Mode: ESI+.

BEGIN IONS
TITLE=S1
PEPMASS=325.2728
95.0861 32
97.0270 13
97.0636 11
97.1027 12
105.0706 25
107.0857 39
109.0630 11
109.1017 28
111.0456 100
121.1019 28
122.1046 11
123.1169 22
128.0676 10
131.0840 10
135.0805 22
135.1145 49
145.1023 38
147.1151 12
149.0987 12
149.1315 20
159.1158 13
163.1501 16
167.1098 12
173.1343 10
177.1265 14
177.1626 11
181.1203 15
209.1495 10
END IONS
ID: Best ion formula, uncertain: C20H37O3+. RT = 7.5 min

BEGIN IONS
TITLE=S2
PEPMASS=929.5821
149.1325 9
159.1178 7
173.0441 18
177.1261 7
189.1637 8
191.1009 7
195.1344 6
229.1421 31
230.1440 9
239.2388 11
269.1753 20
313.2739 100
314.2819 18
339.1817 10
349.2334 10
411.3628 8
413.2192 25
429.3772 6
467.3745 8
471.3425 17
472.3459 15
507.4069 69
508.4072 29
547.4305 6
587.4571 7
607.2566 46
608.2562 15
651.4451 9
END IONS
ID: By mass alone: 149.1325 C11H17+. RT = 7.5 min

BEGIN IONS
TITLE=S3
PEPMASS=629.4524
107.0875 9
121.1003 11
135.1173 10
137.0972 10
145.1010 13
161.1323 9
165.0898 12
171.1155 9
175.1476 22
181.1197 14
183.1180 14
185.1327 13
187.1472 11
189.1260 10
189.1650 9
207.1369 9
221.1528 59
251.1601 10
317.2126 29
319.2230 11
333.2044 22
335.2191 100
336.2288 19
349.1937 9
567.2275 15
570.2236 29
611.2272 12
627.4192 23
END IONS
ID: Best ion formula, uncertain: C42H61O4+. A better scan would help confirm this. RT = 7.7 min

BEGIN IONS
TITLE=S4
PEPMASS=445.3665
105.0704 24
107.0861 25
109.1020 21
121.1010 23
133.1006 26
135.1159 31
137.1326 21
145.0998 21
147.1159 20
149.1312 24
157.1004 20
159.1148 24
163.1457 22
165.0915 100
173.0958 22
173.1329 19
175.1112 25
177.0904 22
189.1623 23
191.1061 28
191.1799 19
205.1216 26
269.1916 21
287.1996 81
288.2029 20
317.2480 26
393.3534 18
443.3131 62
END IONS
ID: Best ion formula, uncertain: C29H49O3+. Confidence 0.89. RT = 7.7 min.
Annotated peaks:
  105.0704 C8H9+
  107.0861 C8H11+
  109.1020 C8H13+
  135.1159 C10H15+
  137.1326 C10H17+
  147.1159 C11H15+
  157.1004 C12H13+
  165.0915 C10H13O2+
  173.0958 C12H13O+
  173.1329 C13H17+
  175.1112 C12H15O+
  177.0904 C11H13O2+
  191.1061 C12H15O2+
  191.1799 C14H23+
  205.1216 C13H17O2+
  287.1996 C19H27O2+ (C10H22O lost)
  317.2480 C21H33O2+ (C8H16O lost)

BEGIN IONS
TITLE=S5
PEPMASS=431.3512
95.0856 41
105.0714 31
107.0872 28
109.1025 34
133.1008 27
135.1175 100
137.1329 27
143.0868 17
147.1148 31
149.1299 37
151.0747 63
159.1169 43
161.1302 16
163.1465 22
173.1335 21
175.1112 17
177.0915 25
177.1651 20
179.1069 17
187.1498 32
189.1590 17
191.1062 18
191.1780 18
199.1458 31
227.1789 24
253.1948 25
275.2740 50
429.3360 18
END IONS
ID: Composition C28H47O3+; not identified further. RT = 7.5 min

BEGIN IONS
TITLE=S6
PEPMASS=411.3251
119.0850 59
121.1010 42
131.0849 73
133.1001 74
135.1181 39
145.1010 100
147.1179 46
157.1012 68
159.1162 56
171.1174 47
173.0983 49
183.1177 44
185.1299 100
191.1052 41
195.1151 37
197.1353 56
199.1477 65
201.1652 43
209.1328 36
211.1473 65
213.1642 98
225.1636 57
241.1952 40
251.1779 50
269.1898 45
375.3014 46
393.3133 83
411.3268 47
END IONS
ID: Composition C28H43O2+; not identified further. Likely class: Steroids and steroid derivatives. Confidence 0.97. RT = 7.4 min.
Annotated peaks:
  119.0850 C9H11+
  131.0849 C10H11+
  157.1012 C12H13+
  159.1162 C12H15+
  171.1174 C13H15+
  183.1177 C14H15+
  199.1477 C15H19+
  209.1328 C16H17+
  211.1473 C16H19+
  213.1642 C16H21+ (C12H22O2 lost)
  225.1636 C17H21+ (C11H22O2 lost)
  241.1952 C18H25+ (C10H18O2 lost)
  251.1779 C19H23+ (C9H20O2 lost)
  269.1898 C19H25O+ (C9H18O lost)
  393.3133 C28H41O+ (H2O lost)
  411.3268 C28H43O2+ precursor

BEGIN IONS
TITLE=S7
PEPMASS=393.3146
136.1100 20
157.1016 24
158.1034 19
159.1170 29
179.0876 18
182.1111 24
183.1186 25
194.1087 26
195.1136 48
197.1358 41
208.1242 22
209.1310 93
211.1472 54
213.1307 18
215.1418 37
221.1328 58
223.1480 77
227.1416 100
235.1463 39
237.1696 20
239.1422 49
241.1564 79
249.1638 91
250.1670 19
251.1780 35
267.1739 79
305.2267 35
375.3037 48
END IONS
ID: Best ion formula, uncertain: C28H41O+. RT = 7.6 min

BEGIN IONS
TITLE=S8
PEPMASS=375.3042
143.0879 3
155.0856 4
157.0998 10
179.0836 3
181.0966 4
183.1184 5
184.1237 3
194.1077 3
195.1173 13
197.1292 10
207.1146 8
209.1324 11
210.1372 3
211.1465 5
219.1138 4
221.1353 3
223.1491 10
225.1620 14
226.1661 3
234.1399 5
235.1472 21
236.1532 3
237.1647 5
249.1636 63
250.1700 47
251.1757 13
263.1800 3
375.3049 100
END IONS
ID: Best ion formula, uncertain: C28H39+. A better scan would help confirm this. RT = 7.4 min

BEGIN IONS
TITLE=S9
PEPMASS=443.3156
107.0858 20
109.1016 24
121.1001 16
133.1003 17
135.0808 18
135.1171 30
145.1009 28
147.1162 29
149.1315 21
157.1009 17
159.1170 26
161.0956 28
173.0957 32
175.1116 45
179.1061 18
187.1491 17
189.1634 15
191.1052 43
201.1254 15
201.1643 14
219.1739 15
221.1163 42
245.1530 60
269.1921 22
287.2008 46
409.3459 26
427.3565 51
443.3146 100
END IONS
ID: Composition C28H43O4+; not identified further. A better scan would help confirm this. Confidence 0.92. RT = 7.6 min.
Annotated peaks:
  107.0858 C8H11+
  109.1016 C8H13+
  135.0808 C9H11O+
  135.1171 C10H15+
  147.1162 C11H15+
  149.1315 C11H17+
  157.1009 C12H13+
  159.1170 C12H15+
  161.0956 C11H13O+
  173.0957 C12H13O+
  175.1116 C12H15O+
  179.1061 C11H15O2+
  189.1634 C14H21+
  201.1643 C15H21+
  219.1739 C15H23O+
  221.1163 C13H17O3+
  245.1530 C16H21O2+ (C12H22O2 lost)
  287.2008 C19H27O2+ (C9H16O2 lost)
  443.3146 C28H43O4+ precursor

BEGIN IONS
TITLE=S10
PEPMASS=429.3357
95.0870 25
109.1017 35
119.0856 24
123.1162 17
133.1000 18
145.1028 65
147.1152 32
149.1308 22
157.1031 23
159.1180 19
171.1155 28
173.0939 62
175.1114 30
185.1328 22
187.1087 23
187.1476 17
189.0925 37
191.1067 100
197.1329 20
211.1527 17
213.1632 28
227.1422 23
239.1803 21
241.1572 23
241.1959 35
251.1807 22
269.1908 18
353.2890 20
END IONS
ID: Composition C28H45O3+; not identified further. RT = 7.5 min

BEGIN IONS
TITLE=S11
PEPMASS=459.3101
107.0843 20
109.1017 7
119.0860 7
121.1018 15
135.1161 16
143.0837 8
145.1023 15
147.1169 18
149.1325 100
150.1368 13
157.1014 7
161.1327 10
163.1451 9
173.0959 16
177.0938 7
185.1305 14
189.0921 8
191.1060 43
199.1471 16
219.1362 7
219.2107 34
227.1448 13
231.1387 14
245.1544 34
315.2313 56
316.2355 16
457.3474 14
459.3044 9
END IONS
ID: Ion C28H43O5+, likely [M+H]+ of C28H42O5; structure open. Confidence 0.84. RT = 7.3 min.
Possible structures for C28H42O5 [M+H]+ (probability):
  0.19 Chaxine B, CC(C)C(C)C=CC(C)C1CCC2C(=CC(=O)OC3(C)CCC(O)CC3=O)C(=O)CCC21C
  0.81 something else
Annotated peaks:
  109.1017 C8H13+
  119.0860 C9H11+
  135.1161 C10H15+
  147.1169 C11H15+
  149.1325 C11H17+
  157.1014 C12H13+
  161.1327 C12H17+
  173.0959 C12H13O+
  191.1060 C12H15O2+
  199.1471 C15H19+
  219.2107 C16H27+
  231.1387 C15H19O2+
  245.1544 C16H21O2+
  315.2313 C21H31O2+ (C7H12O3 lost)

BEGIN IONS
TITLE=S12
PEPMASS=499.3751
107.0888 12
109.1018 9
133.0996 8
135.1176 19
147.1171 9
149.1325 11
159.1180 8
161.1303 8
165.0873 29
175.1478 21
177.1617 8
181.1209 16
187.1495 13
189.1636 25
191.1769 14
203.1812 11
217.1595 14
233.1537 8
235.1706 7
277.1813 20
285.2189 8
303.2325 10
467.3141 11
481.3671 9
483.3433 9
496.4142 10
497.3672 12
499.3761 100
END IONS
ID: Best ion formula, uncertain: C32H51O4+. RT = 7.5 min

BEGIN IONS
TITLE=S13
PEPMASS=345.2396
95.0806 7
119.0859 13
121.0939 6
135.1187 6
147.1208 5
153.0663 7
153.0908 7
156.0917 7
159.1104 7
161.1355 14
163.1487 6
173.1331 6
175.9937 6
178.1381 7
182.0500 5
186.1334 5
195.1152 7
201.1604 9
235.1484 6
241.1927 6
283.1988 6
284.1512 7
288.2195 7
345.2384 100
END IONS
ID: Best ion formula, uncertain: C20H34NaO3+. A better scan would help confirm this. RT = 7.4 min

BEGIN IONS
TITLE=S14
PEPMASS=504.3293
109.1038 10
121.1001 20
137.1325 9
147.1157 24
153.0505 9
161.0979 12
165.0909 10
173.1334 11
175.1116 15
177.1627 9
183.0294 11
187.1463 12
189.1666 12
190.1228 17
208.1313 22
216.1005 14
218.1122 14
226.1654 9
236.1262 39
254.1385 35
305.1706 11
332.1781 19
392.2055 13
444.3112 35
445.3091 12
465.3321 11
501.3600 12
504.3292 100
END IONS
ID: Best ion formula, uncertain: C27H47NNaO6+. A better scan would help confirm this. RT = 7.6 min

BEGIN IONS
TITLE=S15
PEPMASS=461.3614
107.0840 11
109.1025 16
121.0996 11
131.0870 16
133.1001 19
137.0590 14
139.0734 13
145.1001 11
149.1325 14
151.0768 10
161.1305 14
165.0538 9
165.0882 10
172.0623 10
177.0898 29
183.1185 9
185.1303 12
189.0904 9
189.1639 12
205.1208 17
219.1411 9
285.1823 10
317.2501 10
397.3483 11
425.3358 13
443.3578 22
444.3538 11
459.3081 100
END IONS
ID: Best ion formula, uncertain: C29H49O4+. RT = 7.5 min

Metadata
Species: Atta texana
MS platform: maXis
Sample: setting: fungus garden layer A; material: fungus garden; extract: dichloromethane-methanol (2:1); method: C18 reversed phase LC, maXis Q-TOF, ESI positive
Study: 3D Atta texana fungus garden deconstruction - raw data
